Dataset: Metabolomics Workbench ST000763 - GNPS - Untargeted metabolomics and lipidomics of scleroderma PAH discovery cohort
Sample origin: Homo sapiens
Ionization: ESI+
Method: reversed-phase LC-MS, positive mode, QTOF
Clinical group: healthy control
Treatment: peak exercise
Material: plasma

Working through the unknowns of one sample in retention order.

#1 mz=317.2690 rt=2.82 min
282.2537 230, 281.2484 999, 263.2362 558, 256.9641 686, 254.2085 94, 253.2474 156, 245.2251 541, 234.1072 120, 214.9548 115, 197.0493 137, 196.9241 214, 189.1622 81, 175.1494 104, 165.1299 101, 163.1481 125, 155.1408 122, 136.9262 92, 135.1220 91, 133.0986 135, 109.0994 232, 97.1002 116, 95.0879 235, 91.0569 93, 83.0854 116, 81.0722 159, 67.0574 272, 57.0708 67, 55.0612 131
Tentatively 9,10-Dihydroxystearic acid, CCCCCCCCC(O)C(O)CCCCCCCC(=O)O or a related isomer (C18H36O4, [M+H]+).

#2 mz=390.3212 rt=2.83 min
390.3241 61 C21H44NO5+ precursor, 373.2929 54 C21H41O5+, 355.2839 999 C21H39O4+, 354.1677 14, 229.1817 212, 201.1490 197 C11H21O3+, 173.1531 11, 155.1438 47 C10H19O+, 127.1117 35, 95.0849 11, 71.0879 10, 57.0730 29
Tentative composition C21H44NO5+.

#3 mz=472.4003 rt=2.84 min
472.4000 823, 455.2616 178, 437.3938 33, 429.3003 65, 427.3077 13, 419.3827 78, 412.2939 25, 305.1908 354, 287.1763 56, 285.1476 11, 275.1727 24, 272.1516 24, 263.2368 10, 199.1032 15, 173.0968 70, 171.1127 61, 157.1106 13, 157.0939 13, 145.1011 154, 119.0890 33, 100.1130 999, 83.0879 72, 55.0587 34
Small ions: 145.1011 C11H13+, 100.1130 C6H14N+.

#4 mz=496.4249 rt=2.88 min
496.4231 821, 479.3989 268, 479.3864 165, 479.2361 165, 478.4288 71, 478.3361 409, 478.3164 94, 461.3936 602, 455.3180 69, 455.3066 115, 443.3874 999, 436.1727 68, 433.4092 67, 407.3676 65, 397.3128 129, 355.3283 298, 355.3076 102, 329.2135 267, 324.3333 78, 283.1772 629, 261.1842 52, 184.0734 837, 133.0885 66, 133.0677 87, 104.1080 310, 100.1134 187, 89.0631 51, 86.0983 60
Mass differences fit NH3 to 479.3989. Small ions: 104.1080 C5H14NO+.

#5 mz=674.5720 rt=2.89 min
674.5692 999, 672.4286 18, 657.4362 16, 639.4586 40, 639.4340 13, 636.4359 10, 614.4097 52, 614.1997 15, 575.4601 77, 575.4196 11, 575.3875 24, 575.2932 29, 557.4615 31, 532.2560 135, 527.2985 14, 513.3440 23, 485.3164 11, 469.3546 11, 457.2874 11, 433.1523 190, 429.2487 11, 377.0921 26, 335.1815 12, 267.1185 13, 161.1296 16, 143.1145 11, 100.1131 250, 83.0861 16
Small ions: 100.1131 C6H14N+, 83.0861 C6H11+.

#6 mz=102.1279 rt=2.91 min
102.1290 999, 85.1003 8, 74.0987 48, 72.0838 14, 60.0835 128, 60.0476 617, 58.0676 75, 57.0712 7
Tentative composition C6H16N+.

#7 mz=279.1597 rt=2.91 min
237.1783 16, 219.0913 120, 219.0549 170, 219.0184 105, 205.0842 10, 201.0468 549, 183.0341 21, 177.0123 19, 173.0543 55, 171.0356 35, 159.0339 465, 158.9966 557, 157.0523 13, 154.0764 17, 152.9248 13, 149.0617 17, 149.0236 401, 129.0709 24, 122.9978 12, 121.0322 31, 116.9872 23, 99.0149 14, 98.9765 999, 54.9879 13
Likely calcium adduct ion: CaC10H27N2O4+. Confidence 0.73.

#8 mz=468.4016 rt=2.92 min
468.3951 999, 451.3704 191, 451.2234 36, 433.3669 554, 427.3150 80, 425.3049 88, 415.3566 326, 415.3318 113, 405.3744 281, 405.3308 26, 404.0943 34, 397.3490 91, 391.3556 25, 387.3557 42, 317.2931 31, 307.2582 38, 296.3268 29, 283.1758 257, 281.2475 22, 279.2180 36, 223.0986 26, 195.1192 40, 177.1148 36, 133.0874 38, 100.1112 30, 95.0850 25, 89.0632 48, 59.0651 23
Formula candidates: C28H54NO4+ 0.16. Mass differences fit H2O + NH3 to 433.3669. Small ions: 100.1112 C6H14N+.

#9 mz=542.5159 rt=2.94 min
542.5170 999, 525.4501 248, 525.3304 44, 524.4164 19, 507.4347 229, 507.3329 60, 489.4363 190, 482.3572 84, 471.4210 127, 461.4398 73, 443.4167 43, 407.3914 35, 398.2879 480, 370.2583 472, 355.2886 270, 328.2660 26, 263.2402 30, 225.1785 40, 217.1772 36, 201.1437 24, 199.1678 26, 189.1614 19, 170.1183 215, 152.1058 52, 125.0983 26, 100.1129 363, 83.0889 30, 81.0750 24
Small ions: 170.1183 C9H16NO2+, 100.1129 C6H14N+.

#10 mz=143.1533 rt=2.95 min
143.1555 999 C8H19N2+ precursor, 102.0926 29, 101.1082 161 C5H13N2+, 101.0384 13, 84.0818 70 C5H10N+, 60.0471 11, 59.0640 154, 55.0570 6
Likely formula C8H18N2 ([M+H]+, ion C8H19N2+). Class: Organonitrogen compounds. Confidence 0.87.
Possible structures for C8H18N2 [M+H]+ (probability): N,N'-di(propan-2-yl)ethene-1,2-diamine, CC(C)NC=CNC(C)C: 0.06 | N,N'-di(propan-2-yl)ethanimidamide, CC(=NC(C)C)NC(C)C: 0.06 | none of these: 0.88

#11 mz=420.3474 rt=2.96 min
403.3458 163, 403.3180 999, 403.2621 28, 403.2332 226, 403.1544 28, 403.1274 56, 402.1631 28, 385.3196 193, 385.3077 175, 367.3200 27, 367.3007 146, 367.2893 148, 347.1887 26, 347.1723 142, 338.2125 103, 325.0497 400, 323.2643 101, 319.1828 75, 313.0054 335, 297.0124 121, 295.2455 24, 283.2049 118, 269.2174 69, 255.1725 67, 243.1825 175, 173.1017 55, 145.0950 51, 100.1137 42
Tentative composition C26H46NO3+.

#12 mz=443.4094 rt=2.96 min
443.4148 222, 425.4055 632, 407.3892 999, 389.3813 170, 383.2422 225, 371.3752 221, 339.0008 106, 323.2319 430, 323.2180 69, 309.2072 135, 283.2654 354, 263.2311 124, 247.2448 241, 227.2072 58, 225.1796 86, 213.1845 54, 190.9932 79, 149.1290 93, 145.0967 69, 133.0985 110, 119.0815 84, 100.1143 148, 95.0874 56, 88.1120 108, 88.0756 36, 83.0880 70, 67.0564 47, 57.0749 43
Composition C27H55O4+; not identified further.

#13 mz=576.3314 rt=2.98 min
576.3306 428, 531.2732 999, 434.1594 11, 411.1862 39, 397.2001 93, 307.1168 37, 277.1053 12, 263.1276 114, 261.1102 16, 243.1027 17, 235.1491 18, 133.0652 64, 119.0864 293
Formula candidates: C28H51NO9P+ 0.25. Mass differences fit C2H7N to 531.2732. Small ions: 119.0864 C9H11+.

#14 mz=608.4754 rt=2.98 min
608.4742 999 C32H66NO9+ precursor, 591.4756 322, 591.4474 117 C32H63O9+, 573.4581 115, 573.4091 29, 567.2576 86, 565.3901 86, 555.4483 57, 548.2220 85, 545.4628 84, 457.1552 51, 403.3188 193, 375.2872 163, 367.3390 23, 309.2798 986 C20H37O2+, 279.2286 80, 277.2110 40, 273.1838 80 C18H25O2+, 184.0664 49, 100.1182 36, 88.1108 79
Likely formula C32H62O9 ([M+NH4]+, ion C32H66NO9+). A better scan would help confirm this. Confidence 0.84.
Possible structures for C32H62O9 [M+NH4]+ (probability): CCCCCCCCC=CCCCCCCCC(=O)OCCOCCOCCOCCOCCOCCOCCO (in silico): 0.13 | none of these: 0.87

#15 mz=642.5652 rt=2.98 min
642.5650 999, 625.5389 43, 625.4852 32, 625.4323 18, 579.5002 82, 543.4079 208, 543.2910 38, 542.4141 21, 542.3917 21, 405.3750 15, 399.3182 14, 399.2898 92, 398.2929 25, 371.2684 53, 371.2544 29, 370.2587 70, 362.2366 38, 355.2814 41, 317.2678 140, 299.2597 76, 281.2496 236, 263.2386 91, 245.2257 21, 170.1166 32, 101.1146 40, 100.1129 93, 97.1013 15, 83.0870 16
Mass differences fit NH3 to 625.5389. Small ions: 100.1129 C6H14N+, 97.1013 C7H13+.
